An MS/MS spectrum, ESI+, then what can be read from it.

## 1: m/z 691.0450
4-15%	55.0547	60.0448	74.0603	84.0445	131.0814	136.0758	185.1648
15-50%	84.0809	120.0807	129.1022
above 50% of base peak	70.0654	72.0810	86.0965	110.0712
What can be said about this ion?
Low-mass fragments fit 136.0758 C8H10NO+, 131.0814 C5H11N2O2+, 129.1022 C6H13N2O+, 120.0807 C8H10N+, 110.0712 C5H8N3+, 86.0965 C5H12N+, 84.0809 C5H10N+, 84.0445 C4H6NO+, 74.0603 C3H8NO+, 72.0810 C4H10N+, 70.0654 C4H8N+, 60.0448 C2H6NO+, 55.0547 C4H7+. RT = 271 s
